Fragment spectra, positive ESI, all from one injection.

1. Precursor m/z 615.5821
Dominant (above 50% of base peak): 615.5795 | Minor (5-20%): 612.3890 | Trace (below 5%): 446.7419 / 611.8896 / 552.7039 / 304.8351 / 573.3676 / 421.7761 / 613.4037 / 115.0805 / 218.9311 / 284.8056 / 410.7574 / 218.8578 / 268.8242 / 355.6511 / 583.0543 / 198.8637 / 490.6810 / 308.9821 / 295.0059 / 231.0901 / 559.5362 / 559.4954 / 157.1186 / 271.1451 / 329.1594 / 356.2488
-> Composition C38H76N2NaO2+; not identified further. Another ion of the same compound would help confirm this. It comes off at 737 s.

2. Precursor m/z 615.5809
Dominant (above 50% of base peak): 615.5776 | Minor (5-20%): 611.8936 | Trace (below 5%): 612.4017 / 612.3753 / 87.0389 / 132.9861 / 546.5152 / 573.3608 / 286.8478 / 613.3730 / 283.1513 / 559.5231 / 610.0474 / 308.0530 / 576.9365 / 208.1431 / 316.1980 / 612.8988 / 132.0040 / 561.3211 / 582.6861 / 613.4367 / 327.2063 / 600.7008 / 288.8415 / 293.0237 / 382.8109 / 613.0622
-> Composition C38H76N2NaO2+; not identified further. Another ion of the same compound would help confirm this. It comes off at 737 s.

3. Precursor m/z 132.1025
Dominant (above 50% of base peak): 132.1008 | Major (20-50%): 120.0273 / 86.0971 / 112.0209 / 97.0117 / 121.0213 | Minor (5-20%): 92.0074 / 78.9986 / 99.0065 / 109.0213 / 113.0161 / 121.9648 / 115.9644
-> C6H14NO2+; most likely C6H13NO2 as [M+H]+. No structure assigned. Much of the strong signal is not assigned to this ion. It comes off at 739 s.

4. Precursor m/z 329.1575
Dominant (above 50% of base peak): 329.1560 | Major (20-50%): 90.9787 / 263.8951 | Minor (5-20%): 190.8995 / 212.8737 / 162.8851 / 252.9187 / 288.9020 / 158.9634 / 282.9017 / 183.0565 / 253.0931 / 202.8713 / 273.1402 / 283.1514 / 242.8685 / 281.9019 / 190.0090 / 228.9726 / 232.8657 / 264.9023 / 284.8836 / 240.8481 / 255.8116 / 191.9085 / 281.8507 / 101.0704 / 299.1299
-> Losses from the precursor: CH2O2 to 283.1514. It comes off at 745 s.

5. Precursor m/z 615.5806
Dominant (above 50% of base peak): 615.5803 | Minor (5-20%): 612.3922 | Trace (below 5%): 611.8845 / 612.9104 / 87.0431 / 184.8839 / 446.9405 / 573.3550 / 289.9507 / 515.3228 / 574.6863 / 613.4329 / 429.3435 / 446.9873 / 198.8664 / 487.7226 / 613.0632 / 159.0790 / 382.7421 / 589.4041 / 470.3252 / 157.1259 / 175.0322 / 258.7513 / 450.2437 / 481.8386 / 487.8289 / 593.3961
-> Ion formula probably C38H76N2NaO2+. Another ion of the same compound would help confirm this. It comes off at 746 s.

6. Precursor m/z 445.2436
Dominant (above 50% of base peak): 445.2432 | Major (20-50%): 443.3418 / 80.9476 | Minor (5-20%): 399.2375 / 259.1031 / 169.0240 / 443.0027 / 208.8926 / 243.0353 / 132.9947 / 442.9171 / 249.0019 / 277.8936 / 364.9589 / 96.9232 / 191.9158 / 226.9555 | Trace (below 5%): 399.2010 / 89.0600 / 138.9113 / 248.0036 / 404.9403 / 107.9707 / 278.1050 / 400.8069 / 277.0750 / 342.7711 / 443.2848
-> Losses from the precursor: CH2O2 to 399.2375, C2H6O to 399.2010. It comes off at 748 s.

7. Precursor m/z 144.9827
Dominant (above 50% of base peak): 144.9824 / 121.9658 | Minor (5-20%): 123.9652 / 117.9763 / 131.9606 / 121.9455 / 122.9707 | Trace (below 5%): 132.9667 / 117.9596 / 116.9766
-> Likely inorganic or metal-containing ion. It comes off at 757 s.

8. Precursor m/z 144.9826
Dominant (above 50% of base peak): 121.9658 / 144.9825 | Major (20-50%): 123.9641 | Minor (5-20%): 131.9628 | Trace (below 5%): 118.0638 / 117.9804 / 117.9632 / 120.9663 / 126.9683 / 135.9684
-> Likely inorganic or metal-containing ion. It comes off at 758 s.

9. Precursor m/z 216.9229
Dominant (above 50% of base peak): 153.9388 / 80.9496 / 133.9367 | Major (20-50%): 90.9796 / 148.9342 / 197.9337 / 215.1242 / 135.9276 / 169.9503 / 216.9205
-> Likely inorganic or metal-containing ion. A better scan would help confirm this. It comes off at 758 s.

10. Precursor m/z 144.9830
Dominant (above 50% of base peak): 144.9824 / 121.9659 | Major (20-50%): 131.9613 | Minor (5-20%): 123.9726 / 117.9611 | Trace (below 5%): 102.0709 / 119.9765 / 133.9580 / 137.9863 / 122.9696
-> Likely inorganic or metal-containing ion. It comes off at 759 s.

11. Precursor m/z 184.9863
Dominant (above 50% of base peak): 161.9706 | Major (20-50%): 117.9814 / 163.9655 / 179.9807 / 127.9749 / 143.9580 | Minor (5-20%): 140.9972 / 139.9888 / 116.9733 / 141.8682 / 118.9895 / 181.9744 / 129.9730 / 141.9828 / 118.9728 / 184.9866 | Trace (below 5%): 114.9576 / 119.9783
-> Likely inorganic or metal-containing ion. It comes off at 760 s.

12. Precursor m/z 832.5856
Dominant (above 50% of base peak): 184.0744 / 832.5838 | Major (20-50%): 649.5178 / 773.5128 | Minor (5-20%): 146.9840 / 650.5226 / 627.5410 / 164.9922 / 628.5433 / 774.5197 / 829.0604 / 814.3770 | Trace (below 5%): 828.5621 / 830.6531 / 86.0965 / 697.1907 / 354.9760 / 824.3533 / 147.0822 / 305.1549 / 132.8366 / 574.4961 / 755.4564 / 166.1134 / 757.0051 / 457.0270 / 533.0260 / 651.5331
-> Ion formula probably C46H84NNaO8P+. It comes off at 761 s.
Assigned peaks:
  86.0965 C5H12N+
  146.9840 C4H4O4P+
  164.9922 C2H7NaO5P+
  773.5128 C43H75NaO8P+ loss of C3H9N
  832.5838 precursor

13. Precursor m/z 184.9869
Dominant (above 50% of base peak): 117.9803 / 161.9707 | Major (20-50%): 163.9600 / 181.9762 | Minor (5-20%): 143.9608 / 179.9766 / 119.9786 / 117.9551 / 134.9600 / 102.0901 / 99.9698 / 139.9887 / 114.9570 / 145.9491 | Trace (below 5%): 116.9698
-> Likely inorganic or metal-containing ion. It comes off at 762 s.

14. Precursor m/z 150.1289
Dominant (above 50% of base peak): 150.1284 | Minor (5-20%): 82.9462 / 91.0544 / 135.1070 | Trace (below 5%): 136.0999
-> Ion formula probably C10H16N+. A better scan would help confirm this. It comes off at 766 s.

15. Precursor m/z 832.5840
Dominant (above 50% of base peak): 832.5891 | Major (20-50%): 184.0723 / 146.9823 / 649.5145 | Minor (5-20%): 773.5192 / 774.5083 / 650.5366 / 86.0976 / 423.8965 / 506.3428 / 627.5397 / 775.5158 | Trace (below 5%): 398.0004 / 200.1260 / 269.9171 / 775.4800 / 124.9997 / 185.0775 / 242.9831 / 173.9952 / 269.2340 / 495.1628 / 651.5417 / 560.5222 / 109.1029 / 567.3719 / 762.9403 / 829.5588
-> Likely the lipid PC 40:7 (C48H82NO8P, [M+H]+). It comes off at 768 s.
Assigned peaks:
  86.0976 C5H12N+
  124.9997 C2H6O4P+
  173.9952 C5H5NO4P+
  184.0723 C5H15NO4P+
  506.3428 C29H49NO4P+
  774.5083 C44H73NO8P+ loss of C4H10
  775.5158 C44H74NO8P+•
  832.5891 precursor

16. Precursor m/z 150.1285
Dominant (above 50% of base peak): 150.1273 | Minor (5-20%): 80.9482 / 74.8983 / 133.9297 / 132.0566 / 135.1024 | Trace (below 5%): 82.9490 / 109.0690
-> Ion formula probably C10H16N+. A better scan would help confirm this. It comes off at 772 s.

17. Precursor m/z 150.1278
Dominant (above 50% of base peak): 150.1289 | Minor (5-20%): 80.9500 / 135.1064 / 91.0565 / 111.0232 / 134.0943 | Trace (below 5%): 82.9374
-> Ion formula probably C10H16N+. It comes off at 775 s.

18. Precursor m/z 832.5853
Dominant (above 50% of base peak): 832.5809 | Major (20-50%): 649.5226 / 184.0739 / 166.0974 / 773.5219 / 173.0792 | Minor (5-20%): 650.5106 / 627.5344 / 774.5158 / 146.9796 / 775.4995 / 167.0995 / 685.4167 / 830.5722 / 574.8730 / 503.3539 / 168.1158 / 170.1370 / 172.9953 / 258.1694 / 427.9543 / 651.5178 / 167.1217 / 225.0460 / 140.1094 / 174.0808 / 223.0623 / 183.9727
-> Ion formula probably C46H84NNaO8P+. It comes off at 778 s.
Assigned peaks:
  173.0792 C6H14NaO4+
  774.5158 C43H76NaO8P+•
  832.5809 precursor

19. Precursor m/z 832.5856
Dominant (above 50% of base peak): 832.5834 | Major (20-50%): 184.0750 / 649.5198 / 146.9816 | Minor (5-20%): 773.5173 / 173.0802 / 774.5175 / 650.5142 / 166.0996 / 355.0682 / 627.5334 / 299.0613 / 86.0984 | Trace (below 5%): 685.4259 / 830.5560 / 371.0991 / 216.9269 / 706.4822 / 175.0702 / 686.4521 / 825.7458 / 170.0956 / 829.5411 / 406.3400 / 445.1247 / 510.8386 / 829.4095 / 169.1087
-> Likely the lipid PC 40:7 (C48H82NO8P, [M+H]+). It comes off at 780 s.
Assigned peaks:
  173.0802 C8H13O4+
  627.5334 C41H71O4+
  686.4521 C40H65NO6P+
  706.4822 C40H69NO7P+
  773.5173 C45H74O8P+ loss of C3H9N
  774.5175 C45H75O8P+•
  832.5834 precursor

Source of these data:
Sample origin: Mus musculus
Mass spectrometer: maXis
Sample metadata: treatment: poly I:C, no Streptococcus; material: serum
Project: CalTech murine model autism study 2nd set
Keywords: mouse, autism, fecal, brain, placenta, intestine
